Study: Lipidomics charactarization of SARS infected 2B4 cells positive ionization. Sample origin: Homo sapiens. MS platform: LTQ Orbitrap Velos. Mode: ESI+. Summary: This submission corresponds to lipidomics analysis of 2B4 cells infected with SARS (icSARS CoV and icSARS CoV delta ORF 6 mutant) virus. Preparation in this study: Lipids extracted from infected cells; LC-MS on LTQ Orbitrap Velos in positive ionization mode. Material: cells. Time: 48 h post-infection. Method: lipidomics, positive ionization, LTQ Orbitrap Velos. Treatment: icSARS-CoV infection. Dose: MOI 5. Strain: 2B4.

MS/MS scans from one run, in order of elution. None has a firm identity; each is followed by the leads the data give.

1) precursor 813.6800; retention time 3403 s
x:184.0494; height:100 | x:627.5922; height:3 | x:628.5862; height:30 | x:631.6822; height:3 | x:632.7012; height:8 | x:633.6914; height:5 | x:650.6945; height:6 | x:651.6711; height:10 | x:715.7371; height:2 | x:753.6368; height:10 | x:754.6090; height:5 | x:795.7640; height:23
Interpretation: Ion C47H94N2O6P+, likely [M+H]+ of C47H93N2O6P; structure open. Class: Sphingolipids. This scan alone may not settle the call.
Peak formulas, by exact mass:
632.7012 = C44H90N+ (C3H4NO6P lost)
651.6711 = C42H87N2O2+ (C5H7O4P lost)
754.6090 = C44H85NO6P+ (C3H9N lost)

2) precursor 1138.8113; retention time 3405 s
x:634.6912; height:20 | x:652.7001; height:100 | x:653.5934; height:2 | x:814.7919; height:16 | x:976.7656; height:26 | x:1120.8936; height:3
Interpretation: Best ion formula, uncertain: C60H116NO18+. This scan alone may not settle the call.

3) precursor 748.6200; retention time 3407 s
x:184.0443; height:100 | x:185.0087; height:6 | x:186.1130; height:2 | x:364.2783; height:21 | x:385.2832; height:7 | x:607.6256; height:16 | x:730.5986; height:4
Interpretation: Best ion formula, uncertain: C42H87NO7P+. This scan alone may not settle the call.

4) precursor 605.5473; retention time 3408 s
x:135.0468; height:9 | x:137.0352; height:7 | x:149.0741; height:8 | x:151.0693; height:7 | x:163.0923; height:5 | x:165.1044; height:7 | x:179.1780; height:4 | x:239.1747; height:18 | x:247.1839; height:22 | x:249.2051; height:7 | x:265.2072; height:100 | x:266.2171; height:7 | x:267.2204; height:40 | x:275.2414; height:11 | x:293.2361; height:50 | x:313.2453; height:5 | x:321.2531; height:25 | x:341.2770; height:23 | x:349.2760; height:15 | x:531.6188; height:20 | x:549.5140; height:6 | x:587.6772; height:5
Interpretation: Best ion formula, uncertain: C39H73O4+.

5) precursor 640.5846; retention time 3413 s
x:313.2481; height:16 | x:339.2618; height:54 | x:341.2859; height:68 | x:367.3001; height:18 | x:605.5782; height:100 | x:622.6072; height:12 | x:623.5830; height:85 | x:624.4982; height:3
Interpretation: Best ion formula, uncertain: C39H78NO5+.

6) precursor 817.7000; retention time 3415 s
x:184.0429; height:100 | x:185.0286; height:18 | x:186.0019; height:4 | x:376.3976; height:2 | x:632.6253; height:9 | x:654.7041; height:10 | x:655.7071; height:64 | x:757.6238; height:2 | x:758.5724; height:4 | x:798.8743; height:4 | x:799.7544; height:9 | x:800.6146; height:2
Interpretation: A weak lead: SM 42:1;O2, C47H95N2O6P, [M+H]+. What was isolated is the M+2 isotope of that ion.

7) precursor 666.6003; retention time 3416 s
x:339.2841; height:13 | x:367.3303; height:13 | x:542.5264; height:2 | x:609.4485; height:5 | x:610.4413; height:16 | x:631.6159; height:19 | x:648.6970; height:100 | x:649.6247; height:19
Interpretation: Reads as inorganic or metal-containing ion.

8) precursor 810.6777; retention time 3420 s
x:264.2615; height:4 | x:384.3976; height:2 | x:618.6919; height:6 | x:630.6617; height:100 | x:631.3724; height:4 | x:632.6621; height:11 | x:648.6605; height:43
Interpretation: Likely the lipid HexCer 42:2;O2 (C48H91NO8, [M+H]+).
Peak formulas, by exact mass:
648.6605 = C43H86NO2+ (C5H6O6 lost)

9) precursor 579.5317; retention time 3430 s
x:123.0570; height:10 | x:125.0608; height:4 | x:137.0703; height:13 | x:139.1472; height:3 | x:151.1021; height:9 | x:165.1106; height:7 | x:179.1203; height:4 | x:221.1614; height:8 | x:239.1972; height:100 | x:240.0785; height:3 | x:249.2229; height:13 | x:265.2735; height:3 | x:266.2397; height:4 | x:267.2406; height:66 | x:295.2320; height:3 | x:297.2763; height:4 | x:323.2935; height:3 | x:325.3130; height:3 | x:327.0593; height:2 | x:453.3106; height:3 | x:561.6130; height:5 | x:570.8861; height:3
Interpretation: Ion formula C37H71O4+; adduct and structure open. This scan alone may not settle the call.

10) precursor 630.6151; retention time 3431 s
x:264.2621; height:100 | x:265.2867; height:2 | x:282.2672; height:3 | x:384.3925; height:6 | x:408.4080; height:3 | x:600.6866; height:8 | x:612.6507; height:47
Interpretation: Best ion formula, uncertain: C42H80NO2+. This ion alone may not settle the call. Some main peaks are unassigned, so the spectrum may be mixed.

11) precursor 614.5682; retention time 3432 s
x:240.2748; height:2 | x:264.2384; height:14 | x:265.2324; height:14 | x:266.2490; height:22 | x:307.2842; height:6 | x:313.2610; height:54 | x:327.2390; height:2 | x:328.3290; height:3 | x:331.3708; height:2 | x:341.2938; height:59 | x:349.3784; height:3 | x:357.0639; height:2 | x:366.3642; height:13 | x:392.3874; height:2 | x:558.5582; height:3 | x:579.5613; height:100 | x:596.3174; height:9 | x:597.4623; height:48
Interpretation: Best ion formula, uncertain: C37H76NO5+.

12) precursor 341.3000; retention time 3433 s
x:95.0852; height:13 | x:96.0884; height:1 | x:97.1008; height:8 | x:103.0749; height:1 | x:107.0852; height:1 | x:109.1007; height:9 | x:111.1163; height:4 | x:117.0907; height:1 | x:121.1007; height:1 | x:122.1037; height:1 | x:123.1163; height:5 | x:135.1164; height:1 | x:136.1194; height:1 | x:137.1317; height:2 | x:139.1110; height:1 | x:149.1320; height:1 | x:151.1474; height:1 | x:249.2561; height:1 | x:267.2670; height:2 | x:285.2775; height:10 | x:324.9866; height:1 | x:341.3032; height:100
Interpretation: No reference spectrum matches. No formula scored well. Low-mass fragments fit 139.1110 C9H15O+, 137.1317 C10H17+, 135.1164 C10H15+, 123.1163 C9H15+, 121.1007 C9H13+, 111.1163 C8H15+, 109.1007 C8H13+, 103.0749 C5H11O2+, 97.1008 C7H13+, 95.0852 C7H11+.

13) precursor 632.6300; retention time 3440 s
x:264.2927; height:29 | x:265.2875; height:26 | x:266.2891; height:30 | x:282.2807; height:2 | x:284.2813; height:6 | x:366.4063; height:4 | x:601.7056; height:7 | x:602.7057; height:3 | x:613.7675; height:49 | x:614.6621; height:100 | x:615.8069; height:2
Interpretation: Ion formula C42H82NO2+; adduct and structure open. This scan alone may not settle the call. Some main peaks are unassigned, so the spectrum may be mixed.

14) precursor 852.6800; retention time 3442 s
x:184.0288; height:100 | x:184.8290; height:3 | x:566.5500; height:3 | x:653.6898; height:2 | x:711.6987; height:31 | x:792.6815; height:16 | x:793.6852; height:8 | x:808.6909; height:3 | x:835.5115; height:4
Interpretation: Best ion formula, uncertain: C50H95NO7P+. This scan alone may not settle the call.

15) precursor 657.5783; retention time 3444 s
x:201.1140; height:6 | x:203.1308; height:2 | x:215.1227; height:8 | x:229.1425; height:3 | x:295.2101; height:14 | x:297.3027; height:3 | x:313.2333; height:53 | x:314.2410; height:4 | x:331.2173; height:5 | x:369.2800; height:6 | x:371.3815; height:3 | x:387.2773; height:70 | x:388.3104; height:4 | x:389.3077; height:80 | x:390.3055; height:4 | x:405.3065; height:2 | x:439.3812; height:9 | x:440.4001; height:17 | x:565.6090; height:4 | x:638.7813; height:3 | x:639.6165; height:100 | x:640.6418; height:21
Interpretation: Ion formula C43H77O4+; adduct and structure open. This scan alone may not settle the call. Some main peaks are unassigned, so the spectrum may be mixed.

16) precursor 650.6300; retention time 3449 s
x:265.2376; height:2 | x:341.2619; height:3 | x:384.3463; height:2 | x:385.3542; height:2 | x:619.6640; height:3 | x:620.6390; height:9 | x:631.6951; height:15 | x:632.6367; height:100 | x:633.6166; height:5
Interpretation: Reads as inorganic or metal-containing ion.

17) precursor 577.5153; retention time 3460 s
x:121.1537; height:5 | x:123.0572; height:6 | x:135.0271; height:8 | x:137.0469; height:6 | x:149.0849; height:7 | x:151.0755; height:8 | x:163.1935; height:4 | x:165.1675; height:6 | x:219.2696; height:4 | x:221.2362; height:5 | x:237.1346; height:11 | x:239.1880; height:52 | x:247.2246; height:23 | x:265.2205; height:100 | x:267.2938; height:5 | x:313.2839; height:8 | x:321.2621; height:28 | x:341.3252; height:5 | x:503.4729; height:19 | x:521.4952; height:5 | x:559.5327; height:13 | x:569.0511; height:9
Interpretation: Ion formula C37H69O4+; adduct and structure open. This scan alone may not settle the call.

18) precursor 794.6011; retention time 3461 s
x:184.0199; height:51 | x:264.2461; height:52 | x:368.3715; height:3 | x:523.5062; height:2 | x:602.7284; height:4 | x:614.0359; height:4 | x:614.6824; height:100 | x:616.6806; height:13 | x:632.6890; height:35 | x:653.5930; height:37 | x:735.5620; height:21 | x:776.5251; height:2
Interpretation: Best ion formula, uncertain: C46H85NO7P+. This scan alone may not settle the call. Some main peaks are unassigned, so the spectrum may be mixed.

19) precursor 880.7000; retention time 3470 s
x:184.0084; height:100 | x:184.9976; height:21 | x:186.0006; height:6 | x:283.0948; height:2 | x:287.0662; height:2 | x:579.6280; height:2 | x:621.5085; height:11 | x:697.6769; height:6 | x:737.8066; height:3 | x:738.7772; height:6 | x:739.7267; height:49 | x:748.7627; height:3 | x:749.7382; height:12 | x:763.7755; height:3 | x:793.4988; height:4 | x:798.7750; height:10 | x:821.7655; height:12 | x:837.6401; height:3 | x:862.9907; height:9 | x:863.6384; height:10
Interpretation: Best ion formula, uncertain: C52H97NO7P+. What was isolated is the M+2 isotope of that ion.

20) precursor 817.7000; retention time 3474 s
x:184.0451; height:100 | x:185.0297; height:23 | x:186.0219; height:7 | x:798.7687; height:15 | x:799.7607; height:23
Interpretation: Best ion formula, uncertain: C47H96N2O6P+. What was isolated is the M+2 isotope of that ion.

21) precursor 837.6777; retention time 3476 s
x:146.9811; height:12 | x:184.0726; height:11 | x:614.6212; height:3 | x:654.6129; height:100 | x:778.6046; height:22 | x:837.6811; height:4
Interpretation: Likely the lipid SM 42:1;O2 (C47H95N2O6P, [M+Na]+).
Peak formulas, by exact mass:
146.9811 = C2H5NaO4P+
778.6046 = C44H86NNaO6P+ (C3H9N lost)
837.6811 = C47H95N2NaO6P+ precursor

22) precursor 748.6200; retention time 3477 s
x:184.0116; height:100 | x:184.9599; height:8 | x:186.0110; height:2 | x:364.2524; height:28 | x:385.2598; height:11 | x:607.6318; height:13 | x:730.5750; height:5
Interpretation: Best ion formula, uncertain: C42H87NO7P+. This scan alone may not settle the call.
